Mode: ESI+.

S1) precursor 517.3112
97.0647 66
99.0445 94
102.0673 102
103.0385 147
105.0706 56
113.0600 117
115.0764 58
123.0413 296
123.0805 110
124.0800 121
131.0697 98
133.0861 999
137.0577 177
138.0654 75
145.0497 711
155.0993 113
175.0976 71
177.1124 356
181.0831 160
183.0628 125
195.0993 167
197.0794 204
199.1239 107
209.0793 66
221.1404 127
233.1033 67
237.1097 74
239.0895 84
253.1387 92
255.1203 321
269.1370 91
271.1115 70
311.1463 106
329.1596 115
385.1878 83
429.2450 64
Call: Low-mass fragments fit 133.0861 C6H13O3+, 123.0805 C8H11O+, 113.0600 C6H9O2+, 105.0706 C8H9+, 103.0385 C4H7O3+, 99.0445 C5H7O2+, 97.0647 C6H9O+. It comes off at 2.3 min.

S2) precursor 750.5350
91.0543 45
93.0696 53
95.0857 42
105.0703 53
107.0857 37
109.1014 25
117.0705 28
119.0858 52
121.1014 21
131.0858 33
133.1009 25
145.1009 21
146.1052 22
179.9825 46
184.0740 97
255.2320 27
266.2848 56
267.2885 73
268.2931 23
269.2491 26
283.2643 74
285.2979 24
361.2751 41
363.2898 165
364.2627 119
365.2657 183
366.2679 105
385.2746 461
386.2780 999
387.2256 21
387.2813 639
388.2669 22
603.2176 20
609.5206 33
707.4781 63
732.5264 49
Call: Low-mass fragments fit 119.0858 C9H11+, 105.0703 C8H9+, 93.0696 C7H9+. It comes off at 19.8 min.

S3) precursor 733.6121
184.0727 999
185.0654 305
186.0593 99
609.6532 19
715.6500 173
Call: Ranked ion formulas (unconfirmed): C42H86O7P+, score 0.12. It comes off at 20.3 min.

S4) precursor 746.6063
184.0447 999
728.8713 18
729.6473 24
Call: Ion formula C42H85NO7P+; adduct and structure open. It comes off at 21.8 min.

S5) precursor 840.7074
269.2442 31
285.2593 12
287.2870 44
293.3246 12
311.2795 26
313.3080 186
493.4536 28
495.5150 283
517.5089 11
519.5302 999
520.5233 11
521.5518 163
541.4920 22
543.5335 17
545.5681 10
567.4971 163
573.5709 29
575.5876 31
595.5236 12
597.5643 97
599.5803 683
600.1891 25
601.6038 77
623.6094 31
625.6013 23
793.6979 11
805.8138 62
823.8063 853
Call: Ion formula probably C53H94NO6+. It comes off at 26.3 min.

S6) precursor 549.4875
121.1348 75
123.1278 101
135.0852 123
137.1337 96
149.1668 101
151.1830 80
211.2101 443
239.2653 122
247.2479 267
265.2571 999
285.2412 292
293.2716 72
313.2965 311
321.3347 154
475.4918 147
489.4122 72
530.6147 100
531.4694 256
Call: Ion formula probably C35H65O4+. It comes off at 26.6 min.

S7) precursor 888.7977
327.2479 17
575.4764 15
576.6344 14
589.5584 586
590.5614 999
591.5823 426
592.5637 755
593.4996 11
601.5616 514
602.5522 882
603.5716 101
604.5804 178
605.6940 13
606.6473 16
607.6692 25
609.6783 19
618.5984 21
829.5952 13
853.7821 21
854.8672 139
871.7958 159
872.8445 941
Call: Ion formula probably C56H106NO6+. A better scan would help confirm this. It comes off at 27.9 min.
Fragment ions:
m/z 871.7958 C56H105NO5+•
m/z 603.5716 C40H75O3+
m/z 602.5522 C39H72NO3+
m/z 589.5584 C39H73O3+

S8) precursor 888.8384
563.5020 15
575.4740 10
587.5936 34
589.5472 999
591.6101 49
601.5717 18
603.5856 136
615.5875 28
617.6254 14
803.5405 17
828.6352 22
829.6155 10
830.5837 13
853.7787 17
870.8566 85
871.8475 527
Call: Ion formula probably C57H110NO5+. It comes off at 29.2 min.

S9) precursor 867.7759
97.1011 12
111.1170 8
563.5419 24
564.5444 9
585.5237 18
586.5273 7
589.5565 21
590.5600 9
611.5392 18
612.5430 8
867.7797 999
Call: Ion formula probably C55H104NaO5+. It comes off at 29.2 min.
Fragment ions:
m/z 867.7797 precursor
m/z 611.5392 C39H72NaO3+
m/z 589.5565 C39H73O3+
m/z 563.5419 C37H71O3+
m/z 111.1170 C8H15+
m/z 97.1011 C7H13+

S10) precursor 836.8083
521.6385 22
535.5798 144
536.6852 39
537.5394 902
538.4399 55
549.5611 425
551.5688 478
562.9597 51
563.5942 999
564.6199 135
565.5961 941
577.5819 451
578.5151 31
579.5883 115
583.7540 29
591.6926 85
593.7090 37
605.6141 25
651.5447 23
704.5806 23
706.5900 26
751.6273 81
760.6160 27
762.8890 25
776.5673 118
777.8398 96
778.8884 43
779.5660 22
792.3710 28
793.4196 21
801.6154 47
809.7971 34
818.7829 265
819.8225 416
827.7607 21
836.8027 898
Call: Ion formula probably C53H106NO5+. This ion alone may not settle the call. It comes off at 29.2 min.

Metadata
Source: Homo sapiens
MS platform: LTQ Velos ETD
Method: LC-MS/MS lipidomics positive mode
Material: blood plasma
Clinical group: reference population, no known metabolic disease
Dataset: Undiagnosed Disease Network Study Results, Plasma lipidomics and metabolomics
